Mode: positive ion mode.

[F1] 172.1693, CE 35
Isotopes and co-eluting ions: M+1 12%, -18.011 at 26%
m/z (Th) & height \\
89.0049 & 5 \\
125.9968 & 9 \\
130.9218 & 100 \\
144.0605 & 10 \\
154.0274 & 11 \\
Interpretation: Best ion formula, uncertain: C10H22NO+. Some main peaks are unassigned, so the spectrum may be mixed. It comes off at 5.1 min.

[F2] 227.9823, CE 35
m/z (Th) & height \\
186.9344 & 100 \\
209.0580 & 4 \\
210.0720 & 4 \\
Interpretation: Likely inorganic or metal-containing ion. This scan alone may not settle the call. It comes off at 5.2 min.

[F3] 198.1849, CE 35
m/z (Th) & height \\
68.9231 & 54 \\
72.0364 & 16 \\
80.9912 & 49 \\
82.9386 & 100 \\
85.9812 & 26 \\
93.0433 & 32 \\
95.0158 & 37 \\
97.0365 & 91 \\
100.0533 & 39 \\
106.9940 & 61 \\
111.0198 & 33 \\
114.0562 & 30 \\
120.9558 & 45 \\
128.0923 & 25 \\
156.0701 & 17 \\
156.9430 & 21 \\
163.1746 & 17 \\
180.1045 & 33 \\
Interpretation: Best ion formula, uncertain: C12H24NO+. Some main peaks are unassigned, so the spectrum may be mixed. It comes off at 5.2 min.

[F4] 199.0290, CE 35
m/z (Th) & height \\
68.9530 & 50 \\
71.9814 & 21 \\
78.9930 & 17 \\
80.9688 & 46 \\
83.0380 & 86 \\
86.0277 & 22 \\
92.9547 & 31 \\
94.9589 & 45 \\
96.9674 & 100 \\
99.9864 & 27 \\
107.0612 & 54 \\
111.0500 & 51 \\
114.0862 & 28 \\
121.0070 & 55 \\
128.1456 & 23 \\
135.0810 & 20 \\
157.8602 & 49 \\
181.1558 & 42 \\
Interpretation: Not annotated. It comes off at 5.6 min.

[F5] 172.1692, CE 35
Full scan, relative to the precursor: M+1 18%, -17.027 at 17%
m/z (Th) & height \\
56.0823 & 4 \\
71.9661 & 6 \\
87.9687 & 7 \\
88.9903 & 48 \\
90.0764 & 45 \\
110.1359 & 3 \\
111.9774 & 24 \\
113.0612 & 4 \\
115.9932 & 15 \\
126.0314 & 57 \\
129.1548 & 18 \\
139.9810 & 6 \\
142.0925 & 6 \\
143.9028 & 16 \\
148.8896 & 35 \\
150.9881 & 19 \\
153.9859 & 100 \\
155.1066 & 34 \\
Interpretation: Best ion formula, uncertain: C10H22NO+. This scan alone may not settle the call. Some main peaks are unassigned, so the spectrum may be mixed. It comes off at 5.7 min.

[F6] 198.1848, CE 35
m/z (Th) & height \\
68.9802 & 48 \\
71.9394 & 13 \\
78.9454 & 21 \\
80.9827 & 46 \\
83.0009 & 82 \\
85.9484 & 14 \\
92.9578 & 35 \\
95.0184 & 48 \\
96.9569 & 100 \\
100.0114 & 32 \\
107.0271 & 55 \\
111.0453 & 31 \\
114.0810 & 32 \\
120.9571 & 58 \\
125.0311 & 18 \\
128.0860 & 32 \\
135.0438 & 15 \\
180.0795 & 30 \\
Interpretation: Best ion formula, uncertain: C12H24NO+. This scan alone may not settle the call. Some main peaks are unassigned, so the spectrum may be mixed. The spectrum may be mixed. It comes off at 5.8 min.

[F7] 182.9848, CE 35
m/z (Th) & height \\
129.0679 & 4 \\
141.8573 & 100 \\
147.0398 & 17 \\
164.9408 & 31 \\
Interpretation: Likely inorganic or metal-containing ion. The spectrum may be mixed. It comes off at 5.9 min.

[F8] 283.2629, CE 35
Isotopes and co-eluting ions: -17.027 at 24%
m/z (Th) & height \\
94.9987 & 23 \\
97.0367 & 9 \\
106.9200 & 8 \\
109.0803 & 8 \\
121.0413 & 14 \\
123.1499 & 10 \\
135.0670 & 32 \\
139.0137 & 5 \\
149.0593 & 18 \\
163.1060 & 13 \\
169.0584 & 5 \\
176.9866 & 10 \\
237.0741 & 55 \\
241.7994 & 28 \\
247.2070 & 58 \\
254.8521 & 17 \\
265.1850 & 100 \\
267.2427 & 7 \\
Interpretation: Best ion formula, uncertain: C18H35O2+. Some main peaks are unassigned, so the spectrum may be mixed. It comes off at 5.9 min.

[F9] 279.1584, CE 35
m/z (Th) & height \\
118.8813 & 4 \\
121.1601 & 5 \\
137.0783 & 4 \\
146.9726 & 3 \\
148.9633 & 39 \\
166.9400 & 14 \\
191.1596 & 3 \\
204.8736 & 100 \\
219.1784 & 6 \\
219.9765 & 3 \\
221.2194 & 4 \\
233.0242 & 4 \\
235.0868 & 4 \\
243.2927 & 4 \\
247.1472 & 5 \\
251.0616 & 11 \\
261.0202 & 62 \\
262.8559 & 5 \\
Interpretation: Best ion formula, uncertain: C16H23O4+. This scan alone may not settle the call. Some main peaks are unassigned, so the spectrum may be mixed. It comes off at 6.1 min.

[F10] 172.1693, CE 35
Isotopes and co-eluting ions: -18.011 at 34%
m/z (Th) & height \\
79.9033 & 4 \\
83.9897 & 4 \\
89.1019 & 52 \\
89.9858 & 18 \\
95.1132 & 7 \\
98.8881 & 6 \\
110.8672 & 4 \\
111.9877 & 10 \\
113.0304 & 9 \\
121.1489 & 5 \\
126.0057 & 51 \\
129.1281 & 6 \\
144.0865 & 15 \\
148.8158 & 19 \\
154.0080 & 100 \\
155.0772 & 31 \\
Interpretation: Best ion formula, uncertain: C10H22NO+. This scan alone may not settle the call. Some main peaks are unassigned, so the spectrum may be mixed. It comes off at 6.2 min.

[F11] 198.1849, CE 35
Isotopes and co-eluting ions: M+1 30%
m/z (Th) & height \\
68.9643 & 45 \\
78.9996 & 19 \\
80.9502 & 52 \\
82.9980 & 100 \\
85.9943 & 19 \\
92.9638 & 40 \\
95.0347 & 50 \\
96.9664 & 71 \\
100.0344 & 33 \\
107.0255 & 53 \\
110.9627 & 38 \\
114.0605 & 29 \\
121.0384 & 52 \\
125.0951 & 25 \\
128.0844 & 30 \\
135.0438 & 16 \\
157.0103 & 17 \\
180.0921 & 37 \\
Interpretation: Best ion formula, uncertain: C12H24NO+. Some main peaks are unassigned, so the spectrum may be mixed. It comes off at 6.3 min.

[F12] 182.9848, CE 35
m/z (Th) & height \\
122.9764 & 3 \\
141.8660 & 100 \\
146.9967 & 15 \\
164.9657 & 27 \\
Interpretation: Likely inorganic or metal-containing ion. The spectrum may be mixed. It comes off at 6.4 min.

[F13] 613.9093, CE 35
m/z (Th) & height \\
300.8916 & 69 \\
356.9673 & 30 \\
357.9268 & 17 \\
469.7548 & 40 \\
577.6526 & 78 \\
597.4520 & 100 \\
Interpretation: Likely inorganic or metal-containing ion. The spectrum may be mixed. It comes off at 6.7 min.

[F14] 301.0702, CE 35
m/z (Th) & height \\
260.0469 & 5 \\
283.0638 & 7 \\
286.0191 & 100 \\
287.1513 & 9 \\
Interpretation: Best ion formula, uncertain: C16H13O6+. Some main peaks are unassigned, so the spectrum may be mixed. It comes off at 6.7 min.

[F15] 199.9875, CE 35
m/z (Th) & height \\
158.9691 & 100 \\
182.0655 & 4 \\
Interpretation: Likely inorganic or metal-containing ion. This scan alone may not settle the call. It comes off at 6.8 min.

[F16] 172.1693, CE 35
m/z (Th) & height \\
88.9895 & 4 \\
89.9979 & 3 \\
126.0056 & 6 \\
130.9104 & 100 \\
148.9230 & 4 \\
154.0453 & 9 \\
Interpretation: Best ion formula, uncertain: C10H22NO+. Some main peaks are unassigned, so the spectrum may be mixed. It comes off at 6.8 min.

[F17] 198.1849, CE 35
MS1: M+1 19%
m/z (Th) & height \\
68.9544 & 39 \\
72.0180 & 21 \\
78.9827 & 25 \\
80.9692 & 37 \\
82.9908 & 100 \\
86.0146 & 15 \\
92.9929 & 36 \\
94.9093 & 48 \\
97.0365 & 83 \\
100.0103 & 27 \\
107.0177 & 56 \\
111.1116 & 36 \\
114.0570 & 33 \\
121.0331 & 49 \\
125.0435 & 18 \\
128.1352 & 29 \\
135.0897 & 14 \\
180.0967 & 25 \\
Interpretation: Best ion formula, uncertain: C12H24NO+. This scan alone may not settle the call. Some main peaks are unassigned, so the spectrum may be mixed. It comes off at 6.9 min.

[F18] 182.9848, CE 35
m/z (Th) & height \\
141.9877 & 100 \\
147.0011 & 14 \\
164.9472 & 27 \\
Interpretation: Likely inorganic or metal-containing ion. The spectrum may be mixed. It comes off at 7.0 min.

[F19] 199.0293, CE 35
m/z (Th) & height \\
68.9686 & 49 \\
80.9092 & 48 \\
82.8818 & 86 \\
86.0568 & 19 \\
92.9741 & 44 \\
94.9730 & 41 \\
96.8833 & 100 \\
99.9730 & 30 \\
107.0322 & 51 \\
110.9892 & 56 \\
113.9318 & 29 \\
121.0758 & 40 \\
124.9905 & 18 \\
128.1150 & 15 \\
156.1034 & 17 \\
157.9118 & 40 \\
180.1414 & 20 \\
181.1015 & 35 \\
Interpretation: Unknown. It comes off at 7.0 min.

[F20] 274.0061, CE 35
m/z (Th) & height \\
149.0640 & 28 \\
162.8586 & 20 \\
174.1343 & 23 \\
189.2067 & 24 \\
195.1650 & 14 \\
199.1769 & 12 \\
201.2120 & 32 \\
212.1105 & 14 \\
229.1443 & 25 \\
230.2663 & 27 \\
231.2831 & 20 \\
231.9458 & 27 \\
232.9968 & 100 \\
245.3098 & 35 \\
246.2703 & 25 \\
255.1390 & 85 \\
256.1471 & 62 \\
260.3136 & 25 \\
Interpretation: No confident match or formula. It comes off at 7.0 min.

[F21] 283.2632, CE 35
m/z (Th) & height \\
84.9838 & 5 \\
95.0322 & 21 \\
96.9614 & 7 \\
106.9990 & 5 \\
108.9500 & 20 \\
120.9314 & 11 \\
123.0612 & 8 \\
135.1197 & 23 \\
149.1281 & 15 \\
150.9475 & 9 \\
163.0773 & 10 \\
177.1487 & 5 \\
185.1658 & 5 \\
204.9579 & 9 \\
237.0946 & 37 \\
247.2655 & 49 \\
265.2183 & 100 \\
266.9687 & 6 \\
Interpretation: Best ion formula, uncertain: C18H35O2+. Some main peaks are unassigned, so the spectrum may be mixed. It comes off at 7.1 min.

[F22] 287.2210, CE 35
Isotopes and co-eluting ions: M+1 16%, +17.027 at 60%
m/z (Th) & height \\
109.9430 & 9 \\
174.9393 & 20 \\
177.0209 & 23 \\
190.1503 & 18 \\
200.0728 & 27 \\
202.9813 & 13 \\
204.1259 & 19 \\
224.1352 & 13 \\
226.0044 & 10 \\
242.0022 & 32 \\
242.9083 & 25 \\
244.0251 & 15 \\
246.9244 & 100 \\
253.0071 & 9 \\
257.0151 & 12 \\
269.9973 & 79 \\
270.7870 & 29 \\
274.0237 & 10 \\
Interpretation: Best ion formula, uncertain: C16H31O4+. This scan alone may not settle the call. Some main peaks are unassigned, so the spectrum may be mixed. It comes off at 7.1 min.

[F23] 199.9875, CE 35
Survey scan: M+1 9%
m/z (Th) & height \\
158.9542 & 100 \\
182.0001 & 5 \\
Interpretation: Likely inorganic or metal-containing ion. This scan alone may not settle the call. It comes off at 7.4 min.

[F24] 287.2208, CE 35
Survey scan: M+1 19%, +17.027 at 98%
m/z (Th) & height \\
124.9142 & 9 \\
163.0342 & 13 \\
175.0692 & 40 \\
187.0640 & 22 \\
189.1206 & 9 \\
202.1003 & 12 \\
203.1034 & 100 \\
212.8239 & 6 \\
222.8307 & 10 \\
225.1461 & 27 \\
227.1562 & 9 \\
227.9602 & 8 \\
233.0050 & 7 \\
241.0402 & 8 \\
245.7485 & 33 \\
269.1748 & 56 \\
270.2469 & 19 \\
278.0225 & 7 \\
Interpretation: Best ion formula, uncertain: C16H31O4+. This scan alone may not settle the call. Some main peaks are unassigned, so the spectrum may be mixed. It comes off at 7.4 min.

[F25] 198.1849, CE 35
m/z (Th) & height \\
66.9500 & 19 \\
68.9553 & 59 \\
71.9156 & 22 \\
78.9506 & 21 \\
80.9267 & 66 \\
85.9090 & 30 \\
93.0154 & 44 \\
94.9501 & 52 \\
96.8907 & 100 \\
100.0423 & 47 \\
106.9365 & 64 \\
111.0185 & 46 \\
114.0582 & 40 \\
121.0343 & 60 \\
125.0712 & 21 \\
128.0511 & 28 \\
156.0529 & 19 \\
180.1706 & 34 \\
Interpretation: Best ion formula, uncertain: C12H24NO+. Some main peaks are unassigned, so the spectrum may be mixed. It comes off at 7.4 min.

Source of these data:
Listed for the study as a whole: Petroselinum crispum, blank sample
Mass spectrometer: LTQ-FT (Thermo Fisher Scientific)
Run details: tissue: shoot; cultivar: Paramount; organism: Petroselinum crispum; treatment: greenhouse grown
Data set: LC-MS analysis of parsley
